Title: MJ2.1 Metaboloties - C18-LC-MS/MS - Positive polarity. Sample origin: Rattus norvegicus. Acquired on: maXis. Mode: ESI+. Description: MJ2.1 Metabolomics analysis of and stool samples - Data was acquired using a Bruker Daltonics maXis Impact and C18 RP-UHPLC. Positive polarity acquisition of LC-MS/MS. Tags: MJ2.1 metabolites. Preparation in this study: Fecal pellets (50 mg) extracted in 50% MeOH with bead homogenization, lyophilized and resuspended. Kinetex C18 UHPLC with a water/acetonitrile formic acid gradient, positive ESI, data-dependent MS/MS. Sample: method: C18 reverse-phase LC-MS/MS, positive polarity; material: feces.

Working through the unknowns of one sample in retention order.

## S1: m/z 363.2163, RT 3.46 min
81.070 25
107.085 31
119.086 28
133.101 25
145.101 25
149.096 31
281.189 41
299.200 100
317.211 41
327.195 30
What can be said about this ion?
C21H31O5+; most likely C21H30O5 as [M+H]+. No structure assigned.
Annotated peaks: m/z 327.195 C21H27O3+ (loss of 2 H2O); m/z 317.211 C20H29O3+ (loss of CH2O2); m/z 299.200 C20H27O2+ (loss of CH2O2 + H2O); m/z 281.189 C20H25O+ (loss of CH6O4); m/z 149.096 C10H13O+; m/z 145.101 C11H13+; m/z 133.101 C10H13+; m/z 119.086 C9H11+; m/z 107.085 C8H11+; m/z 81.070 C6H9+

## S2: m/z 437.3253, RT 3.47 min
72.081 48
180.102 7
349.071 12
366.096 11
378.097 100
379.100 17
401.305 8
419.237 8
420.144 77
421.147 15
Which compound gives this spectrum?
Ion formula probably C26H45O5+. Much of the strong signal is not assigned to this ion.

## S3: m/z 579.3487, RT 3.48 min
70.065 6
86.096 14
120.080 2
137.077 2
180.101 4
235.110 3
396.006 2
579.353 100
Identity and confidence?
By mass alone: 120.080 C8H10N+, 86.096 C5H12N+, 70.065 C4H8N+. Possible markers: 120.080 (phenylalanine immonium), 86.096 (leucine or isoleucine immonium), 70.065 (proline immonium).

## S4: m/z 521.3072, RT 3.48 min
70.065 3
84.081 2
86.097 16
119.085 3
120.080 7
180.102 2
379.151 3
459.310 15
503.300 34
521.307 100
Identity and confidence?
By mass alone: 120.080 C8H10N+, 119.085 C9H11+, 86.097 C5H12N+, 84.081 C5H10N+, 70.065 C4H8N+. Possible markers: 120.080 (phenylalanine immonium), 86.097 (leucine or isoleucine immonium).

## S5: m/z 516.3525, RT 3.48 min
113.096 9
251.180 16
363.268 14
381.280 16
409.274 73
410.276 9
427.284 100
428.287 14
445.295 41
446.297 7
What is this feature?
C27H50NO8+; most likely C27H46O8 as [M+NH4]+. No structure assigned. Likely class: Steroids and steroid derivatives.
Annotated peaks: m/z 445.295 C27H41O5+ (loss of H9NO3); m/z 427.284 C27H39O4+ (loss of H11NO4); m/z 381.280 C26H37O2+; m/z 251.180 C19H23+; m/z 113.096 C7H13O+

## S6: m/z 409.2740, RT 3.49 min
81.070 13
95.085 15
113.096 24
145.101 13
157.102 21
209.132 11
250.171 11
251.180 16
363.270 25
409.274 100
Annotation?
Mass differences fit CH2O2 to 363.270. By mass alone: 157.102 C12H13+, 145.101 C11H13+, 95.085 C7H11+, 81.070 C6H9+.

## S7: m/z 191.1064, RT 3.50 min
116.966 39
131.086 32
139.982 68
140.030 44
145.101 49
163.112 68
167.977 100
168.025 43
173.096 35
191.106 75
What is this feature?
Ion formula probably C12H15O2+. Much of the strong signal is not assigned to this ion.

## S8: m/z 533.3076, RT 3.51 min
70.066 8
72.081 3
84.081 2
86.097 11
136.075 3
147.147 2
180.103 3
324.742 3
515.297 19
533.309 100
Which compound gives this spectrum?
Mass differences fit H2O to 515.297. By mass alone: 86.097 C5H12N+, 84.081 C5H10N+, 72.081 C4H10N+, 70.066 C4H8N+. Possible markers: 86.097 (leucine or isoleucine immonium), 70.066 (proline immonium).

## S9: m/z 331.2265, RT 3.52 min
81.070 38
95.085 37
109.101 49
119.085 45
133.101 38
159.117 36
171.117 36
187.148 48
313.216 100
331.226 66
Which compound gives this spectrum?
Mass differences fit H2O to 313.216. By mass alone: 171.117 C13H15+, 159.117 C12H15+, 133.101 C10H13+, 119.085 C9H11+, 109.101 C8H13+, 95.085 C7H11+, 81.070 C6H9+.

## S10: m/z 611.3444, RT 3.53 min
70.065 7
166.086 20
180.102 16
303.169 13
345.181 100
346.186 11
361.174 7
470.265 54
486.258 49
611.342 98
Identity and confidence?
C33H47N4O7+; most likely C33H46N4O7 as [M+H]+. No structure assigned. Likely class: Tetrapyrroles and derivatives.
Annotated peaks: m/z 611.342 C33H47N4O7+ (precursor); m/z 486.258 C26H36N3O6+; m/z 470.265 C26H36N3O5+; m/z 361.174 C19H25N2O5+; m/z 345.181 C19H25N2O4+; m/z 303.169 C17H23N2O3+; m/z 180.102 C10H14NO2+; m/z 166.086 C9H12NO2+; m/z 70.065 C4H8N+
Possible structures for C33H46N4O7 [M+H]+ (probability): CCC1C(C=C2NC(Cc3[nH]c(CC4NC(=O)C(C(C)O)=C4C)c(C)c3CCC(=O)O)=C(CCC(=O)O)C2C)NC(=O)C1C (0.09); CCC1C(CC2=NC(Cc3[nH]c(CC4NC(=O)C(CCO)=C4C)c(C)c3CCC(=O)O)C(CCC(=O)O)=C2C)NC(=O)C1C (in silico) (0.07); CCC1=C(C)C(Cc2[nH]c(Cc3[nH]c(CC4NC(=O)C(C)C4CCO)c(C)c3CCC(=O)O)c(CCC(=O)O)c2C)NC1=O (in silico) (0.04); not listed (0.80)

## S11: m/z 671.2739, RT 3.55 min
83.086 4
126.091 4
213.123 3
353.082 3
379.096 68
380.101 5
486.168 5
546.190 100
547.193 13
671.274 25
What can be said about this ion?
Tentative formulas, best first: C41H39N2O7+, score 0.09.

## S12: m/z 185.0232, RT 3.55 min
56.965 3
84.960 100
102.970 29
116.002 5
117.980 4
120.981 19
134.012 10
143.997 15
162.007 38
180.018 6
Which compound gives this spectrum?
Likely calcium adduct ion: CaC5H9N2O3+.

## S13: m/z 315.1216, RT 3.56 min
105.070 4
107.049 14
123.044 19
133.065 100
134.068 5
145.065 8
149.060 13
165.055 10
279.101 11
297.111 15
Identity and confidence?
[M+H]+ of C18H18O5; a weak lead is 6-Hydroxyenterolactone, O=C1OCC(Cc2cccc(O)c2)C1Cc1cc(O)ccc1O or something close to it. Likely class: Furanoid lignans.
Annotated peaks: m/z 297.111 C18H17O4+ (loss of H2O); m/z 279.101 C18H15O3+ (loss of 2 H2O); m/z 165.055 C9H9O3+; m/z 149.060 C9H9O2+; m/z 145.065 C10H9O+; m/z 133.065 C9H9O+; m/z 123.044 C7H7O2+; m/z 107.049 C7H7O+; m/z 105.070 C8H9+
Possible structures for C18H18O5 [M+H]+ (probability): 5-Hydroxyenterolactone, O=C1OCC(Cc2cccc(O)c2)C1Cc1cc(O)cc(O)c1 (0.26); 4'-Hydroxyenterolactone, O=C1OCC(Cc2ccc(O)c(O)c2)C1Cc1cccc(O)c1 (0.10); 4-Hydroxyenterolactone, O=C1OCC(Cc2cccc(O)c2)C1Cc1ccc(O)c(O)c1 (0.08); 6'-Hydroxyenterolactone, O=C1OCC(Cc2cc(O)ccc2O)C1Cc1cccc(O)c1 (0.04); 6-Hydroxyenterolactone, O=C1OCC(Cc2cccc(O)c2)C1Cc1cc(O)ccc1O (0.04); not listed (0.48)

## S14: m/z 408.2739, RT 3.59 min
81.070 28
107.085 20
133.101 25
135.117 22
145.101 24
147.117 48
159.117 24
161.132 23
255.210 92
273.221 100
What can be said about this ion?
C23H38NO5+; most likely C23H34O5 as [M+NH4]+. No structure assigned.
Annotated peaks: m/z 273.221 C19H29O+; m/z 255.210 C19H27+; m/z 161.132 C12H17+; m/z 159.117 C12H15+; m/z 147.117 C11H15+; m/z 145.101 C11H13+; m/z 135.117 C10H15+; m/z 133.101 C10H13+; m/z 107.085 C8H11+; m/z 81.070 C6H9+

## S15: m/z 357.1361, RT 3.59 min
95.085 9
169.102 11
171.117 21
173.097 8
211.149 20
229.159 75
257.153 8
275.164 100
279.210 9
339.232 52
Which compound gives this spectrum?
By mass alone: 171.117 C13H15+, 169.102 C13H13+, 95.085 C7H11+.

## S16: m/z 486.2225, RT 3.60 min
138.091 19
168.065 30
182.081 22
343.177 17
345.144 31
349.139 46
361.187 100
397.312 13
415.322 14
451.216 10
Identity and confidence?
Tentative formulas, best first: C25H32N3O7+, score 0.14.

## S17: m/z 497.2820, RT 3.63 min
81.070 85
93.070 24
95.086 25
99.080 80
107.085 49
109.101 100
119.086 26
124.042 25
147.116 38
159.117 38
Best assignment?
Tentative formulas, best first: C20H41N4O10+, score 0.08. By mass alone: 159.117 C12H15+, 147.116 C11H15+, 119.086 C9H11+, 109.101 C8H13+, 107.085 C8H11+, 95.086 C7H11+, 93.070 C7H9+, 81.070 C6H9+.

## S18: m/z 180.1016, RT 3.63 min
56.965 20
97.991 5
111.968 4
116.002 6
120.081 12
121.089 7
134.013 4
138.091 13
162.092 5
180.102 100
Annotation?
The ion is C10H14NO2+.

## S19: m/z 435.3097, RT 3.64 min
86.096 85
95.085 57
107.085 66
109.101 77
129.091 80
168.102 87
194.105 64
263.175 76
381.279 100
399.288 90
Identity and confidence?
Mass differences fit 2 H2O to 399.288, 3 H2O to 381.279. By mass alone: 109.101 C8H13+, 107.085 C8H11+, 95.085 C7H11+, 86.096 C5H12N+. Possible markers: 86.096 (leucine or isoleucine immonium).

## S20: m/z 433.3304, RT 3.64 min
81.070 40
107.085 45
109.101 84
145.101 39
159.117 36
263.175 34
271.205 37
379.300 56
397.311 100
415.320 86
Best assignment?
Mass differences fit H2O to 415.320, 2 H2O to 397.311, 3 H2O to 379.300. By mass alone: 159.117 C12H15+, 145.101 C11H13+, 109.101 C8H13+, 107.085 C8H11+, 81.070 C6H9+.

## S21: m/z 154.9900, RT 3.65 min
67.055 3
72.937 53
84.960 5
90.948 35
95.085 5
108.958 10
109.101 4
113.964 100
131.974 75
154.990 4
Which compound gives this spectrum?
Reads as inorganic or metal-containing ion.

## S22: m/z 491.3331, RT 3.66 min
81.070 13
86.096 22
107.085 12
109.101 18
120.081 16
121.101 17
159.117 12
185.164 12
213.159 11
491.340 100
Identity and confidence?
Tentative formulas, best first: C24H47N2O8+, score 0.10. By mass alone: 159.117 C12H15+, 121.101 C9H13+, 120.081 C8H10N+, 109.101 C8H13+, 107.085 C8H11+, 86.096 C5H12N+, 81.070 C6H9+. Possible markers: 120.081 (phenylalanine immonium), 86.096 (leucine or isoleucine immonium).

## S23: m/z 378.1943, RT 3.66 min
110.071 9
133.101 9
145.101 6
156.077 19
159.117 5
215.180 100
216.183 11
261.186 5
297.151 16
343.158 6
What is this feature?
Tentative formulas, best first: C20H29ClN3O2+, score 0.09. By mass alone: 145.101 C11H13+, 133.101 C10H13+.

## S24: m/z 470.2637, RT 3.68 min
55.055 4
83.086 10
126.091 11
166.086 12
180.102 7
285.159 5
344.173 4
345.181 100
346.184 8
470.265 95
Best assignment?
Ion formula probably C26H36N3O5+. May be an in-source fragment.
Annotated peaks: m/z 470.265 C26H36N3O5+ (precursor); m/z 345.181 C19H25N2O4+; m/z 285.159 C17H21N2O2+; m/z 180.102 C10H14NO2+; m/z 166.086 C9H12NO2+; m/z 126.091 C7H12NO+; m/z 83.086 C6H11+; m/z 55.055 C4H7+

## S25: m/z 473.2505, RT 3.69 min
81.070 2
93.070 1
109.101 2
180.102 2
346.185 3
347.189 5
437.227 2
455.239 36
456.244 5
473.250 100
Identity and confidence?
C25H38NaO7+; most likely C25H38O7 as [M+Na]+. No structure assigned.
Annotated peaks: m/z 473.250 C25H38NaO7+ (precursor); m/z 455.239 C25H36NaO6+ (loss of H2O); m/z 109.101 C8H13+; m/z 81.070 C6H9+

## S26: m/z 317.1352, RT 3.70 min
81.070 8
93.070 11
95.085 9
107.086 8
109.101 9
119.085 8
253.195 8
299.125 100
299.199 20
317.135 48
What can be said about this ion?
C16H22NaO5+; most likely C16H22O5 as [M+Na]+. No structure assigned.
Annotated peaks: m/z 317.135 C16H22NaO5+ (precursor); m/z 299.125 C16H20NaO4+ (loss of H2O); m/z 119.085 C9H11+; m/z 109.101 C8H13+; m/z 107.086 C8H11+; m/z 95.085 C7H11+; m/z 93.070 C7H9+; m/z 81.070 C6H9+

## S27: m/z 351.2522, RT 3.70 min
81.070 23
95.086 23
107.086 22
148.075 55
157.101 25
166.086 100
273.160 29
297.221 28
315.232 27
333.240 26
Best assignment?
Ion formula probably C21H35O4+. Another ion of the same compound would help confirm this.

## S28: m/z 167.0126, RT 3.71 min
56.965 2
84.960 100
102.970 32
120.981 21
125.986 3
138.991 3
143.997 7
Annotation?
Reads as inorganic or metal-containing ion.

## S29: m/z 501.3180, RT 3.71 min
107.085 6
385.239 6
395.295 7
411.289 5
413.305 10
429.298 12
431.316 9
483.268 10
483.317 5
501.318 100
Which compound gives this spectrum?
By mass alone: 107.085 C8H11+.

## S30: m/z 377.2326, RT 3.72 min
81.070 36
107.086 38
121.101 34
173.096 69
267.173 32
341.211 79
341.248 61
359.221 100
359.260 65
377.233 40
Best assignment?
C22H33O5+; most likely C22H32O5 as [M+H]+. No structure assigned.
Annotated peaks: m/z 377.233 C22H33O5+ (precursor); m/z 359.221 C22H31O4+ (loss of H2O); m/z 341.211 C22H29O3+ (loss of 2 H2O); m/z 267.173 C19H23O+; m/z 173.096 C12H13O+; m/z 121.101 C9H13+; m/z 107.086 C8H11+; m/z 81.070 C6H9+

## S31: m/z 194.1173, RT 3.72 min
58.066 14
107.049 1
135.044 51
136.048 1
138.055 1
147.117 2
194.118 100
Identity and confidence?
Tentatively (4-carboxyphenyl)methyl-trimethylazanium, C[N+](C)(C)Cc1ccc(C(=O)O)cc1 (C11H16NO2, [M]+).
Annotated peaks: m/z 194.118 C11H16NO2+ (precursor); m/z 135.044 C8H7O2+ (loss of C3H9N); m/z 58.066 C3H8N+
Possible structures for C11H16NO2 [M]+ (probability): (4-carboxyphenyl)methyl-trimethylazanium, C[N+](C)(C)Cc1ccc(C(=O)O)cc1 (0.58); (3-carboxyphenyl)methyl-trimethylazanium, C[N+](C)(C)Cc1cccc(C(=O)O)c1 (0.06); not listed (0.36)

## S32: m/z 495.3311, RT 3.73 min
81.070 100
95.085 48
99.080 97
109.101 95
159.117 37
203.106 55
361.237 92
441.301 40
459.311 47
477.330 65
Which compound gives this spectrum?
Mass differences fit 2 H2O to 459.311, 3 H2O to 441.301. By mass alone: 159.117 C12H15+, 109.101 C8H13+, 95.085 C7H11+, 81.070 C6H9+.

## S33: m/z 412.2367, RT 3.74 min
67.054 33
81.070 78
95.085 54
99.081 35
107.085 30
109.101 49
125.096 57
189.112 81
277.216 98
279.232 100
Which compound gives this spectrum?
C18H38NO7S+; most likely C18H34O7S as [M+NH4]+. No structure assigned.
Annotated peaks: m/z 189.112 C9H17O4+; m/z 125.096 C8H13O+; m/z 109.101 C8H13+; m/z 107.085 C8H11+; m/z 99.081 C6H11O+; m/z 95.085 C7H11+; m/z 81.070 C6H9+; m/z 67.054 C5H7+

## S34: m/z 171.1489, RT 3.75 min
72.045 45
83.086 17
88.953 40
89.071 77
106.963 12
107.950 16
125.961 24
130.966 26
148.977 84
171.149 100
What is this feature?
The ion is C9H19N2O+.
